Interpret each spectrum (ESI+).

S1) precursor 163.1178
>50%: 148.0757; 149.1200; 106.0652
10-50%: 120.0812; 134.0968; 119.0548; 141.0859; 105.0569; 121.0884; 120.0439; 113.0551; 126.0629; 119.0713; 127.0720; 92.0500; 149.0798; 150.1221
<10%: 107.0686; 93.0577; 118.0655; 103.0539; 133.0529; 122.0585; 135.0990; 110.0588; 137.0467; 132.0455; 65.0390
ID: Unassigned. It comes off at 5.2 min.

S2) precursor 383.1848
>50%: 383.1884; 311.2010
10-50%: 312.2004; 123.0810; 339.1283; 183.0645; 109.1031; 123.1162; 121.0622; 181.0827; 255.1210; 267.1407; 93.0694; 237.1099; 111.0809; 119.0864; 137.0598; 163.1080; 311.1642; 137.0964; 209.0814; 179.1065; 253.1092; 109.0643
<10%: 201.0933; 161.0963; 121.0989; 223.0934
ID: Small ions: 163.1080 C6H15N2O3+, 137.0964 C9H13O+, 123.0810 C8H11O+, 119.0864 C9H11+, 111.0809 C7H11O+. It comes off at 5.3 min.

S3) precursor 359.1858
>50%: 299.1654 [C19H23O3+ (loss of C2H4O2)]
10-50%: 313.1454; 177.0545 [C10H9O3+]; 191.0339 [C10H7O4+]; 255.1016 [C16H15O3+]; 243.1025 [C15H15O3+]; 300.1696; 271.1693 [C18H23O2+ (loss of C3H4O3)]; 109.1015 [C8H13+]; 328.1705; 229.0881; 230.0927; 133.0651 [C9H9O+]; 211.1148; 125.0599 [C7H9O2+]; 209.0788; 227.1063 [C15H15O2+]; 239.1051; 163.0398 [C9H7O3+]; 113.0609 [C6H9O2+]; 359.1852 [precursor]; 142.0764
<10%: 314.1457; 239.1435 [C17H19O+]; 97.0650 [C6H9O+]; 211.1469; 285.1444; 271.1324
ID: Ion C21H27O5+, likely [M+H]+ of C21H26O5; structure open. Estimated probability 0.85. It comes off at 5.3 min.

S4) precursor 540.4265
>50%: 340.3218 [C21H42NO2+]
10-50%: 283.2634 [C18H35O2+]; 341.3249; 540.4275 [precursor]; 123.1168 [C9H15+]; 102.0919 [C5H12NO+]
<10%: 284.2661; 366.3383 [C23H44NO2+]; 436.2877; 342.3274; 300.2904; 123.0808; 367.3403; 95.0859; 437.2844; 128.1092; 81.0691; 84.0813; 124.1197; 239.2309; 292.1190
ID: Ion C31H58NO6+, likely [M+H]+ of C31H57NO6; structure open. Class: Fatty Acyls. Estimated probability 0.81. It comes off at 5.3 min.
Candidates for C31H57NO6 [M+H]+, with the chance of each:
23% CCCCCCCCCCCCCCCC(=O)OCCN1C(C)(C)CC(OC(=O)CCC(=O)O)CC1(C)C (in silico)
77% none of these

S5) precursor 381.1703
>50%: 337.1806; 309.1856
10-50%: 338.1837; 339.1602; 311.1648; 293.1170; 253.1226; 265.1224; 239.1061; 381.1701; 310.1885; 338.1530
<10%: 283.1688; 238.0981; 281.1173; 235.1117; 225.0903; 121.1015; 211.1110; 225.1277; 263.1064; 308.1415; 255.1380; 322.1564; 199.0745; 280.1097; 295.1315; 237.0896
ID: Probably not a sample metabolite as such: calcium adduct ion, CaC16H34O5Cl+. Estimated probability 0.66. It comes off at 5.4 min.

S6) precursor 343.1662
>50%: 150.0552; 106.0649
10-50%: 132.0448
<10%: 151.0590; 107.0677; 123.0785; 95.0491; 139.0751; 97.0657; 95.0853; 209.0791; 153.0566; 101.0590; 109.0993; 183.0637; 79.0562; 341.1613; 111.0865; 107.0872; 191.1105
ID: Small ions: 106.0649 C7H8N+. Formula candidates: C19H23N2O4+, score 0.48. It comes off at 5.4 min.

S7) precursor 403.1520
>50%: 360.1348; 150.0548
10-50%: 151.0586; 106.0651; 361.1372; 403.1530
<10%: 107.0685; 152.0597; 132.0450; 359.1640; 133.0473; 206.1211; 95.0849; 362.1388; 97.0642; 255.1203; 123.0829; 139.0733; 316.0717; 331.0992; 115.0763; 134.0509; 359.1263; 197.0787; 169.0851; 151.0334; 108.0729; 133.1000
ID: Ion formula C23H24NaO5+; adduct and structure open. Another ion of the same compound would help confirm this. It comes off at 5.4 min.

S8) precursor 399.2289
>50%: 150.0549 [C8H8NO2+]
10-50%: 106.0650 [C7H8N+]; 360.1339
<10%: 151.0580; 132.0445 [C8H6NO+]; 206.1174 [C12H16NO2+]; 107.0676; 133.0480; 207.1199
ID: Tentatively CCCCOC(=O)Nc1ccc(Cc2ccc(NC(=O)OCCCC)cc2)cc1 or a related isomer (C23H30N2O4, [M+H]+). Estimated probability 0.50. It comes off at 5.4 min.
Candidates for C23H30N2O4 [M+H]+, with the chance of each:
20% CCCCOC(=O)Nc1ccc(Cc2ccc(NC(=O)OCCCC)cc2)cc1
19% CC(C)COC(=O)Nc1ccc(Cc2ccc(NC(=O)OCC(C)C)cc2)cc1
61% none of these

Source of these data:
Source: Coniochaeta discospora
Acquired on: impact HD
Preparation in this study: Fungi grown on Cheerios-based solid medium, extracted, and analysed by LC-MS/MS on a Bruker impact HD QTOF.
Medium: Cheerios-based medium
Material: fungal culture extract
Project: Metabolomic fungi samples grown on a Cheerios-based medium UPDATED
Keywords: Metabolomic, fungi, Microbes, Cheerios
